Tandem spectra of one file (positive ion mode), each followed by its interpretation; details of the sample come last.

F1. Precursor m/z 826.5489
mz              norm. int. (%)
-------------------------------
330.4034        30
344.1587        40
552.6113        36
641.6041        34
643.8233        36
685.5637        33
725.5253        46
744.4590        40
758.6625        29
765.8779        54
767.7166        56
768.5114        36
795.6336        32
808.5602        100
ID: Best ion formula, uncertain: C41H81NO13P+. This ion alone may not settle the call. Eluted at 14.8 min.

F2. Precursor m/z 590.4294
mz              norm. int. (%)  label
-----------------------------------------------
121.0657        12              C8H9O+
133.0867        100
147.0806        10              C10H11O+
165.0923        27              C10H13O2+
177.1130        24
185.8648        5
209.1190        15              C12H17O3+
235.1365        6
247.2077        40              C17H27O+
291.2335        74              C19H31O2+
299.9975        5
533.0803        5
574.2922        5
582.3234        6
ID: [M+NH4]+ of C31H56O9; a weak lead is CCCCCCCCCc1ccc(OCCOCCOCCOCCOCCOCCOCCOCCO)cc1 or something close to it. Eluted at 14.8 min.
Possible structures for C31H56O9 [M+NH4]+ (probability): CCCCCCCCCc1ccc(OCCOCCOCCOCCOCCOCCOCCOCCO)cc1, p=34%; CCC(C)CCC(CC)c1ccc(OCCOCCOCCOCCOCCOCCOCCOCCO)cc1, p=4%; CCCCCCC(C)(C)c1ccc(OCCOCCOCCOCCOCCOCCOCCOCCO)cc1, p=4%; CCCCC(CCCC)c1ccc(OCCOCCOCCOCCOCCOCCOCCOCCO)cc1, p=3%; something else, p=55%

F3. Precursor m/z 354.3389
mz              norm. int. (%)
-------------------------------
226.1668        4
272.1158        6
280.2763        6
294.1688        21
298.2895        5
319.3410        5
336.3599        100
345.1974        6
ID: Best ion formula, uncertain: C22H44NO2+. Much of the strong signal is not assigned to this ion. Eluted at 14.8 min.

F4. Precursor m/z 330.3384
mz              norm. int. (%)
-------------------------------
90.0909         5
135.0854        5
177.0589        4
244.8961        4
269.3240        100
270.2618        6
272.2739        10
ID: Best ion formula, uncertain: C20H44NO2+. Much of the strong signal is not assigned to this ion. Eluted at 14.8 min.

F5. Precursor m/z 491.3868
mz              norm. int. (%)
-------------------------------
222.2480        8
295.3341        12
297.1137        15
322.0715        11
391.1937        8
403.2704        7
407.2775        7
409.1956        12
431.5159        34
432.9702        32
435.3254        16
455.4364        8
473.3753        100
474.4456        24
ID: Best ion formula, uncertain: C29H51N2O4+. Much of the strong signal is not assigned to this ion. Eluted at 14.8 min.

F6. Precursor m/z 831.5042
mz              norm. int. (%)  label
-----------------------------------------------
282.9847        100             C5H9NaO10P+
549.5242        32              C34H70NaO3+
571.5134        28              C38H67O3+
589.5296        5
ID: Likely formula C41H77O13P ([M+Na]+, ion C41H77NaO13P+). A better scan would help confirm this. Eluted at 14.8 min.

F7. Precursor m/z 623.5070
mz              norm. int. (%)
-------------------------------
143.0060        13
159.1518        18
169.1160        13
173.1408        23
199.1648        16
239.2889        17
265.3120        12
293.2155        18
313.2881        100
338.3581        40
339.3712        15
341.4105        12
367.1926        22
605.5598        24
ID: Ion formula C41H67O4+; adduct and structure open. A better scan would help confirm this. Much of the strong signal is not assigned to this ion. Eluted at 14.8 min.

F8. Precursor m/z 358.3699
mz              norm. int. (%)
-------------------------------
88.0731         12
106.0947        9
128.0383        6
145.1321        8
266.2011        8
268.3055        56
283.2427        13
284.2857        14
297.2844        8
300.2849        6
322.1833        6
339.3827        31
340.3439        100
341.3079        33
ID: Best ion formula, uncertain: C22H48NO2+. Eluted at 14.8 min.

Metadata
Source: Homo sapiens
Instrument: LTQ Orbitrap Velos
Study design: Lipidomics of human HEK293T cells to see how SARS-CoV-2 changes host lipids. Cells were either infected with SARS-CoV-2 or mock-infected, or transfected with individual viral proteins or an empty vector control.
Sample: treatment: viral protein orf7b plasmid; strain: HEK293T; material: cells; time: 48 h
Project: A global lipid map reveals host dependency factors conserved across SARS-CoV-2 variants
